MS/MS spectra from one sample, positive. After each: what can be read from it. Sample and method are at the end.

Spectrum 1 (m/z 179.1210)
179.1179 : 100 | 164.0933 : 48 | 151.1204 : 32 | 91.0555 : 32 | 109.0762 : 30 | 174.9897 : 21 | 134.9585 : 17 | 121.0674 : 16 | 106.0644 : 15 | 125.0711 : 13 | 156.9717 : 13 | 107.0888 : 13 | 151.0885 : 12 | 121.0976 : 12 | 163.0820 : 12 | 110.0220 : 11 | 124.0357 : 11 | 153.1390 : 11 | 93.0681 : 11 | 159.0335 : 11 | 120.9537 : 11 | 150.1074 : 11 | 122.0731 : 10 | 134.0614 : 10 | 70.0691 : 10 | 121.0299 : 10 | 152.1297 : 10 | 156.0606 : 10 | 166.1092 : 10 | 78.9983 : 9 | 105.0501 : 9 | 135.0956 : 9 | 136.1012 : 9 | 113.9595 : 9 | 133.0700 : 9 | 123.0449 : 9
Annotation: Precursor loses C2H4 to 151.0885, C2H7N to 134.0614. Observed at 3.2 min.

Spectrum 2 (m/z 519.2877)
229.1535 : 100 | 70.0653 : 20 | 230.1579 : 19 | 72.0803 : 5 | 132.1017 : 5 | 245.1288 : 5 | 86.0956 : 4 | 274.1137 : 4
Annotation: Low-mass fragments fit 72.0803 C4H10N+, 70.0653 C4H8N+. Commonly read as 70.0653 (proline immonium), though other structures fit. Observed at 3.3 min.

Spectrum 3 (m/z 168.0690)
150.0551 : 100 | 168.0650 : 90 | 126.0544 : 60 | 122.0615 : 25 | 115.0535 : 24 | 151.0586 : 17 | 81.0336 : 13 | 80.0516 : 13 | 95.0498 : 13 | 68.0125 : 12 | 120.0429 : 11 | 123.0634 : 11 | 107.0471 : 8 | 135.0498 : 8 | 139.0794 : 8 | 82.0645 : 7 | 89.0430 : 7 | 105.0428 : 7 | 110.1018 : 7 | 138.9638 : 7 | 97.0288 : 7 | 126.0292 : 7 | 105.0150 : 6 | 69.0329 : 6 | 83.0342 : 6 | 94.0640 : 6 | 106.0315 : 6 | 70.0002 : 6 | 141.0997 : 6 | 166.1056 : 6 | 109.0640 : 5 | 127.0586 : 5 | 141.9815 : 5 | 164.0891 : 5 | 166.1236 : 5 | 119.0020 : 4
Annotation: Precursor loses CH2O2 to 122.0615. Observed at 3.5 min.

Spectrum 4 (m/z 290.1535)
127.0871 : 100 <C6H11N2O+ loss of C9H9NO2> | 197.0921 : 95 <C9H13N2O3+ loss of C6H7N> | 155.0806 : 50 <C7H11N2O2+ loss of C8H9NO> | 99.0910 : 41 <C5H11N2+ loss of C10H9NO3> | 120.0432 : 30 <C7H6NO+ loss of C8H14N2O2> | 146.0605 : 28 <C9H8NO+ loss of C6H12N2O2> | 132.0462 : 23 | 136.0610 : 21 | 174.0548 : 21 <C10H8NO2+ loss of C5H12N2O> | 82.0636 : 18 | 91.0543 : 14 <C7H7+ loss of C8H13N3O3> | 85.0380 : 14 | 175.0584 : 14 | 140.0498 : 13 <C10H6N+ loss of C5H14N2O3> | 100.0962 : 11 | 86.0963 : 10 <C5H12N+> | 130.0656 : 10 <C9H8N+ loss of C6H12N2O3> | 118.0651 : 9 <C8H8N+ loss of C7H12N2O3> | 81.0706 : 8 <C6H9+> | 94.0644 : 8 <C6H8N+ loss of C9H12N2O3> | 150.0672 : 8 | 245.1353 : 8 | 272.0917 : 8 | 198.0966 : 8 | 243.0919 : 8 | 167.0737 : 8 | 120.0806 : 7 <C8H10N+ loss of C7H10N2O3> | 158.0597 : 7 <C10H8NO+ loss of C5H12N2O2> | 217.0871 : 7 | 157.1007 : 7 <C12H13+ loss of C3H7N3O3> | 164.0710 : 7 <C9H10NO2+ loss of C6H10N2O> | 119.0334 : 6 | 105.0700 : 6 <C8H9+ loss of C7H11N3O3> | 271.1454 : 6 | 180.1380 : 6 <C11H18NO+ loss of C4H2N2O2> | 188.1441 : 6 <C13H18N+ loss of C2H2N2O3>
Annotation: C15H20N3O3+; most likely C15H19N3O3 as [M+H]+. No structure assigned. Confidence 0.89. Observed at 3.2 min.

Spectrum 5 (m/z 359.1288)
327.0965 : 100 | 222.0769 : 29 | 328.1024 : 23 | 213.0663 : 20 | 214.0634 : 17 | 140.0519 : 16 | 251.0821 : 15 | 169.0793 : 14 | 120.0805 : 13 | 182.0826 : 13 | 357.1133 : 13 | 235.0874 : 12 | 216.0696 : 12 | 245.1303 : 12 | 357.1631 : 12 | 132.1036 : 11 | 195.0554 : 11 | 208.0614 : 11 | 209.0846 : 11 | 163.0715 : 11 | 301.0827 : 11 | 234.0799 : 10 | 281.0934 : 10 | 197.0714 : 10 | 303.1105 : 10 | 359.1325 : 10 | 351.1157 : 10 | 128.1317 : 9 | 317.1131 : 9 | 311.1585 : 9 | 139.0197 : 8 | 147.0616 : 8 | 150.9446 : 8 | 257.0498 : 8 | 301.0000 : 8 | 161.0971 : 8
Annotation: Precursor loses C6H10O4 to 213.0663, C6H10O5 to 197.0714. Low-mass fragments fit 120.0805 C8H10N+. Observed at 3.3 min.

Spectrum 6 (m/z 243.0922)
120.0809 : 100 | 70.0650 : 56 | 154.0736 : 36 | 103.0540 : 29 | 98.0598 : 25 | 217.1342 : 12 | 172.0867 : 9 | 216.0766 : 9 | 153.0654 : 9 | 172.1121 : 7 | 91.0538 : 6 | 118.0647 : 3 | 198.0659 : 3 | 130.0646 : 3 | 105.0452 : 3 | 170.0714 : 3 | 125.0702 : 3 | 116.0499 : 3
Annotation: C12H11N4O2+; most likely C12H10N4O2 as [M+H]+. No structure assigned. Observed at 3.2 min.

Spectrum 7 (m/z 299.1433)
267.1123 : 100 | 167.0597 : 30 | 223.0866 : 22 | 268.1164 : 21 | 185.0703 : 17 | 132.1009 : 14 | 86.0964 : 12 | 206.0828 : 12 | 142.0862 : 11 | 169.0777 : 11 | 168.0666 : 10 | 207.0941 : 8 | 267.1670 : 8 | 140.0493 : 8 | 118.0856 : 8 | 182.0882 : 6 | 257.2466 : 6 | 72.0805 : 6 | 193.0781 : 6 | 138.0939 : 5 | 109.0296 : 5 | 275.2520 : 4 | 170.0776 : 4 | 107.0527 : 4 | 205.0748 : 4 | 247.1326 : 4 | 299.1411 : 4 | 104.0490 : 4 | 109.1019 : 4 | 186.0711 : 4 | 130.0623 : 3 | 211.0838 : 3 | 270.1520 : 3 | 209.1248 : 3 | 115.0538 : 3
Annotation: Formula candidates: C17H19N2O3+ 0.09. Precursor loses CH4O to 267.1123. Low-mass fragments fit 118.0856 C5H12NO2+, 86.0964 C5H12N+, 72.0805 C4H10N+. Observed at 3.3 min.

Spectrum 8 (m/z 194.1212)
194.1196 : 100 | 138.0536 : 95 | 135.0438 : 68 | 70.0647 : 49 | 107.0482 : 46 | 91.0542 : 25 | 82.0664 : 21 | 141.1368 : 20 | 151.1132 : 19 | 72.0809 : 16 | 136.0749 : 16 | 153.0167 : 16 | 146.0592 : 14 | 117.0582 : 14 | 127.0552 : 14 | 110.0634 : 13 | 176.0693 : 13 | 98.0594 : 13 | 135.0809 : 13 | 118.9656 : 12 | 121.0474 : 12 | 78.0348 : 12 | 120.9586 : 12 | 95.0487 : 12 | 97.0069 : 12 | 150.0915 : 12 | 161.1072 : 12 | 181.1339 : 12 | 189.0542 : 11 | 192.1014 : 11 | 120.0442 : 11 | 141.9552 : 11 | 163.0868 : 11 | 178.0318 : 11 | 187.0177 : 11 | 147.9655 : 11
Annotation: Precursor loses HNCO to 151.1132. Low-mass fragments fit 72.0809 C4H10N+. Observed at 3.4 min.

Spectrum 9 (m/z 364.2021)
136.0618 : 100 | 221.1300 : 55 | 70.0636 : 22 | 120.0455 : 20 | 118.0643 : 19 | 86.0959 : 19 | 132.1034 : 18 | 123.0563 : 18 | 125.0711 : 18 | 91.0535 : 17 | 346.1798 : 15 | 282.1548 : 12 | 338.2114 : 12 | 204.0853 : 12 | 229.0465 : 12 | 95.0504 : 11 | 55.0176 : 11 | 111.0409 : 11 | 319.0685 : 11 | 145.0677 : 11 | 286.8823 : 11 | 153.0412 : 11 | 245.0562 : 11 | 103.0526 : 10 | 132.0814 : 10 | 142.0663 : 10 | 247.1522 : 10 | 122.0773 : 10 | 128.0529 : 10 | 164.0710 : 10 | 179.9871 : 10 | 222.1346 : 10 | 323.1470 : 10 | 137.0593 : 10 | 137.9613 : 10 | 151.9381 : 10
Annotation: Low-mass fragments fit 132.0814 C9H10N+, 125.0711 C6H9N2O+, 118.0643 C8H8N+, 91.0535 C7H7+, 86.0959 C5H12N+, 55.0176 C3H3O+. Commonly read as 91.0535 (benzyl or tropylium), 86.0959 (leucine or isoleucine immonium), though other structures fit. Observed at 3.4 min.

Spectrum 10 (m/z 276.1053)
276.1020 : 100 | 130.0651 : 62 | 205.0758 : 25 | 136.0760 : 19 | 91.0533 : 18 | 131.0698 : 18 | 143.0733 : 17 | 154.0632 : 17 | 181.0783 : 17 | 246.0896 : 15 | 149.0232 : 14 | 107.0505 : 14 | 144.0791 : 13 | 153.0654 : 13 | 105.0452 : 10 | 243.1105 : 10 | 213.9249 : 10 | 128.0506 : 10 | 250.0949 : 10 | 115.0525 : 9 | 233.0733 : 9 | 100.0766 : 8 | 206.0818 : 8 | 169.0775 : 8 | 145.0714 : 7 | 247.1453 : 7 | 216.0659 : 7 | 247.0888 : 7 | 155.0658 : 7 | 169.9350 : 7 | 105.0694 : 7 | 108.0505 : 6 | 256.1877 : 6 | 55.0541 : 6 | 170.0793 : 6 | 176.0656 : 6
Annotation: Low-mass fragments fit 136.0760 C8H10NO+, 130.0651 C9H8N+, 105.0694 C8H9+, 100.0766 C5H10NO+, 55.0541 C4H7+. Commonly read as 136.0760 (tyrosine immonium), 130.0651 (indole methylene), though other structures fit. Observed at 3.3 min.

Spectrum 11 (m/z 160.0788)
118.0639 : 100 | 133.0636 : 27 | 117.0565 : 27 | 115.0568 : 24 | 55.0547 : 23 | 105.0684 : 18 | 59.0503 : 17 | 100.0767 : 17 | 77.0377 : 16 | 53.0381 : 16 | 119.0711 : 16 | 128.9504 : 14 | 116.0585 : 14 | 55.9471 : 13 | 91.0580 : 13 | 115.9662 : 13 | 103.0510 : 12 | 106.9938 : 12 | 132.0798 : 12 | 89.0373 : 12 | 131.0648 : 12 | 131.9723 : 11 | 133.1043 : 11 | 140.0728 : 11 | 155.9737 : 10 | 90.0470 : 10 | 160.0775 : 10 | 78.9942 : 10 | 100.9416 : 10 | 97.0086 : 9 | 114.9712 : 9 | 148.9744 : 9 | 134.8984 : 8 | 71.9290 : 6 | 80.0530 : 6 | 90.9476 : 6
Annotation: Precursor loses CH3NO to 115.0568. Low-mass fragments fit 55.0547 C4H7+, 53.0381 C4H5+. Observed at 3.5 min.

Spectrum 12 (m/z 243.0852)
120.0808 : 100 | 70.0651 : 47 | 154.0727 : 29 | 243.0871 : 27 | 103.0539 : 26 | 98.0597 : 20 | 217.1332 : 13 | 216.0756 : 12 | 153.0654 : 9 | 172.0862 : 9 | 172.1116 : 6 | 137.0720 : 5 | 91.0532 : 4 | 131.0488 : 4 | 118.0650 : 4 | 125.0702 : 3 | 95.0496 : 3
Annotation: Low-mass fragments fit 172.1116 C12H14N+, 120.0808 C8H10N+, 103.0539 C8H7+, 70.0651 C4H8N+. Commonly read as 120.0808 (phenylalanine immonium), 70.0651 (proline immonium), though other structures fit. Observed at 3.3 min.

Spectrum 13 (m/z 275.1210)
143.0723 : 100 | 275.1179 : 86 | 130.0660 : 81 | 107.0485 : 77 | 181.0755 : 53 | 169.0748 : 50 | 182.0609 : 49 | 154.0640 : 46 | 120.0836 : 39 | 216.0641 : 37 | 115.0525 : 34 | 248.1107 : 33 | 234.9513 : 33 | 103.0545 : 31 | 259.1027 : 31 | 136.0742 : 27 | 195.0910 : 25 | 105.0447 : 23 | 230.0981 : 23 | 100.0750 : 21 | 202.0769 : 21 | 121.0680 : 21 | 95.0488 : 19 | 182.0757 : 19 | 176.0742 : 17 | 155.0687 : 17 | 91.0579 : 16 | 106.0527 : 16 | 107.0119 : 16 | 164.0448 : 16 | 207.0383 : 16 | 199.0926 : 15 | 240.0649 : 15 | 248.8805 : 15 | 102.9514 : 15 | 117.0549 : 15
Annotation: Formula candidates: C18H15N2O+ 0.78. The first would be C18H14N2O as [M+H]+. Under C18H15N2O+: main product ions: 195.0910 C13H11N2+, 182.0609 C12H8NO+, 181.0755 C12H9N2+, 169.0748 C11H9N2+, 154.0640 C11H8N+, 130.0660 C9H8N+, 107.0485 C7H7O+, 105.0447 C6H5N2+, 103.0545 C8H7+, 95.0488 C6H7O+. Observed at 3.3 min.

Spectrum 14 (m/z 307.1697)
120.0808 : 100 <C8H10N+ loss of C8H13NO4> | 166.0861 : 24 <C9H12NO2+ loss of C7H11NO2> | 247.1423 : 20 <C14H19N2O2+ loss of C2H4O2> | 121.0826 : 17 | 86.0962 : 15 <C5H12N+> | 103.0534 : 13 <C8H7+> | 290.2134 : 8 | 248.1476 : 8 | 266.1187 : 7 | 67.0539 : 7 <C5H7+> | 69.0694 : 6 <C5H9+> | 107.0481 : 5 <C7H7O+> | 59.0494 : 5 <C3H7O+> | 105.0681 : 5 | 167.0858 : 5 <C13H11+ loss of C3H12N2O4> | 148.0761 : 5 <C9H10NO+ loss of C7H13NO3> | 151.0746 : 4 <C9H11O2+ loss of C7H12N2O2> | 245.0451 : 4 | 146.0594 : 4 | 132.0786 : 4 | 130.0647 : 4 | 221.0915 : 4 | 149.0238 : 4 | 133.0843 : 3 | 174.1253 : 3 | 72.0811 : 3 | 132.1018 : 3 | 262.1567 : 3 | 123.0783 : 3 | 114.0914 : 3 | 208.0599 : 3
Annotation: C16H23N2O4+; most likely C16H22N2O4 as [M+H]+. No structure assigned. Confidence 0.73. Observed at 3.5 min.
Candidates for C16H22N2O4 [M+H]+, with the chance of each: 2-[[(2S)-2-formamidohexanoyl]amino]-3-phenylpropanoic acid, CCCCC(NC=O)C(=O)NC(Cc1ccccc1)C(=O)O, p=7% | 2-[[(2S)-2-acetamidopentanoyl]amino]-3-phenylpropanoic acid, CCCC(NC(C)=O)C(=O)NC(Cc1ccccc1)C(=O)O (in silico), p=4% | something else, p=89%

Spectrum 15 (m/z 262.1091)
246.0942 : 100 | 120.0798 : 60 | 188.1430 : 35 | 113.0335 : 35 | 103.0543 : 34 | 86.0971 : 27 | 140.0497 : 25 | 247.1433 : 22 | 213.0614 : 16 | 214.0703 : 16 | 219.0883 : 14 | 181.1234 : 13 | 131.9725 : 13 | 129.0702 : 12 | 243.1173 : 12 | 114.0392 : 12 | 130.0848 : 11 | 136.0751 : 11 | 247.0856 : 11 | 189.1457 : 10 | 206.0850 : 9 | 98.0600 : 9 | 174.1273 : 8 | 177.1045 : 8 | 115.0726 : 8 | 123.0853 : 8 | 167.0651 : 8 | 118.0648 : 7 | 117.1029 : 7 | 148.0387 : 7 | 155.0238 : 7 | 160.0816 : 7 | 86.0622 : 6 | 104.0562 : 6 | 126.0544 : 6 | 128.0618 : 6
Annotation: Low-mass fragments fit 174.1273 C12H16N+, 129.0702 C10H9+, 118.0648 C8H8N+, 117.1029 C5H13N2O+, 103.0543 C8H7+. Observed at 3.4 min.

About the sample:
Mass spectrometer: Xevo G2 Q-Tof
Run details: run type: medium control
Title: Stachybotrys at
